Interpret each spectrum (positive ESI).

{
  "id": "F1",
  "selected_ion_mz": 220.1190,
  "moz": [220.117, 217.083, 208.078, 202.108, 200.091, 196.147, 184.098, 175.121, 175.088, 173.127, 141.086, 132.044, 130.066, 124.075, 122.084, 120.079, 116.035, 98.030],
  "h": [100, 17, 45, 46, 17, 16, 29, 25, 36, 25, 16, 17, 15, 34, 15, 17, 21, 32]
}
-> Tentative composition C9H18NO5+. Some main peaks are unassigned, so the spectrum may be mixed. Retention 48 s.

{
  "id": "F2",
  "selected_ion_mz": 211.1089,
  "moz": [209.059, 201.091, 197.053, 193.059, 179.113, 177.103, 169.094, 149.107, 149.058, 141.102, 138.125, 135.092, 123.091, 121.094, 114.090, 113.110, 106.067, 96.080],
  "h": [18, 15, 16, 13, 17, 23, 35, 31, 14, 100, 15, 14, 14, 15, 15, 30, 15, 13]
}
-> Tentative composition C10H15N2O3+. Some main peaks are unassigned, so the spectrum may be mixed. Retention 51 s.

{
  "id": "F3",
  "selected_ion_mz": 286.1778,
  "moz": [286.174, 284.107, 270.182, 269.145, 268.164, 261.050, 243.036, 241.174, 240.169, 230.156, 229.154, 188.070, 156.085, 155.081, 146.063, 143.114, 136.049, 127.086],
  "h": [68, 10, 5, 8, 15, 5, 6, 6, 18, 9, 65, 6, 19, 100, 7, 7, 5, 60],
  "label": ["C13H24N3O4+ (precursor)", "", "", "", "C13H22N3O3+ (H2O lost)", "", "", "", "C12H22N3O2+ (CH2O2 lost)", "", "C11H21N2O3+ (C2H3NO lost)", "", "", "C7H11N2O2+ (C6H13NO2 lost)", "", "", "C6H6N3O+ (C7H18O3 lost)", "C6H11N2O+ (C7H13NO3 lost)"]
}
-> Likely formula C13H23N3O4 ([M+H]+, ion C13H24N3O4+). Estimated probability 0.88. Retention 63 s.
Ranked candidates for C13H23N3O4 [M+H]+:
  Gly-Pro-Ile, CCC(C)C(NC(=O)C1CCCN1C(=O)CN)C(=O)O (0.18)
  Gly-Pro-Leu, CC(C)CC(NC(=O)C1CCCN1C(=O)CN)C(=O)O (0.18)
  none of these (0.64)

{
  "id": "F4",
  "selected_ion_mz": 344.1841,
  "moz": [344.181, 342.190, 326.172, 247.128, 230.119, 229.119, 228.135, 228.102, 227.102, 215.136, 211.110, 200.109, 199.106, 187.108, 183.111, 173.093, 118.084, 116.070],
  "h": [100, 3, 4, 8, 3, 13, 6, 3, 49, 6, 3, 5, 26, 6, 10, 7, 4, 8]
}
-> Small ions: 116.070 C5H10NO2+. Candidate ion formulas, none certain: C15H26N3O6+, score 0.39. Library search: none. Retention 53 s.

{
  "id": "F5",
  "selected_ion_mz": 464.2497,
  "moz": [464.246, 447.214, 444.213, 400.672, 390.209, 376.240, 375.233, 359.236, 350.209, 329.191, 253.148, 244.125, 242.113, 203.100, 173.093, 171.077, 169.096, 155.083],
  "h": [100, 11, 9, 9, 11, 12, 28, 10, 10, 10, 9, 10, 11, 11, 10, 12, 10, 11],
  "label": ["C20H35N5NaO6+ (precursor)", "", "", "", "", "", "", "", "C18H28N3O4+ (C2H7N2NaO2 lost)", "", "C8H21N4O5+", "", "", "", "", "", "", ""]
}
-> Likely formula C20H35N5O6 ([M+Na]+, ion C20H35N5NaO6+). This ion alone may not settle the call. Estimated probability 0.72. Retention 58 s.

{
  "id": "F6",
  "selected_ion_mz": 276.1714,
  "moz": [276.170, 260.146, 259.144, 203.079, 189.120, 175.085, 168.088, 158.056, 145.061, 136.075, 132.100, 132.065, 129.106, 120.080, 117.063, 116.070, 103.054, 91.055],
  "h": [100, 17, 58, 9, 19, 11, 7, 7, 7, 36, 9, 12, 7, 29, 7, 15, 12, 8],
  "label": ["C15H22N3O2+ (precursor)", "", "C15H19N2O2+ (NH3 lost)", "C11H11N2O2+ (C4H11N lost)", "", "C10H11N2O+ (C5H11NO lost)", "", "", "", "C8H10NO+ (C7H12N2O lost)", "", "", "", "C8H10N+ (C7H12N2O2 lost)", "", "C5H10NO2+ (C10H12N2 lost)", "C8H7+ (C7H15N3O2 lost)", "C7H7+ (C8H15N3O2 lost)"]
}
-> Tentative composition C15H22N3O2+. Estimated probability 0.64. Retention 50 s.

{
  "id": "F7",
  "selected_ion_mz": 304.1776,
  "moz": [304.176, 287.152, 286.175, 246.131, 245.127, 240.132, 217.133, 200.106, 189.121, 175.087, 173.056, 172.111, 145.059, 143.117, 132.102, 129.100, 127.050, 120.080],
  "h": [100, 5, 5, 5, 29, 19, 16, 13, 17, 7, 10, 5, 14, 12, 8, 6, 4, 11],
  "label": ["C15H22N5O2+ (precursor)", "C15H19N4O2+ (NH3 lost)", "", "", "C14H17N2O2+ (CH5N3 lost)", "", "C13H17N2O+ (C2H5N3O lost)", "C13H14NO+ (C2H8N4O lost)", "", "C10H11N2O+ (C5H11N3O lost)", "", "C12H14N+ (C3H8N4O2 lost)", "", "C7H15N2O+ (C8H7N3O lost)", "C6H14NO2+ (C9H8N4 lost)", "", "C5H7N2O2+ (C10H15N3 lost)", "C8H10N+ (C7H12N4O2 lost)"]
}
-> Tentatively N=C(N)NCCCC1NC(=O)C(Cc2ccccc2)NC1=O or a related isomer (C15H21N5O2, [M+H]+). Estimated probability 0.51. Retention 59 s.
Ranked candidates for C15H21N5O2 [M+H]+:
  N=C(N)NCCCC1NC(=O)C(Cc2ccccc2)NC1=O (0.51)
  none of these (0.49)

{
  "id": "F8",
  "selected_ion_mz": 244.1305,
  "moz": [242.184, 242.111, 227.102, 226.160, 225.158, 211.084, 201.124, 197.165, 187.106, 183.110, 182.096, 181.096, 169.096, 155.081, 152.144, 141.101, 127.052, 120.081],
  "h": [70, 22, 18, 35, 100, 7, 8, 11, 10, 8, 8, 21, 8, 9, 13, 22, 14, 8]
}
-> Tentative composition C10H18N3O4+. This ion alone may not settle the call. Some main peaks are unassigned, so the spectrum may be mixed. Retention 43 s.

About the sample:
Sample origin: Streptococcus pneumoniae
Mass spectrometer: maXis
Material: biofilm extract
Data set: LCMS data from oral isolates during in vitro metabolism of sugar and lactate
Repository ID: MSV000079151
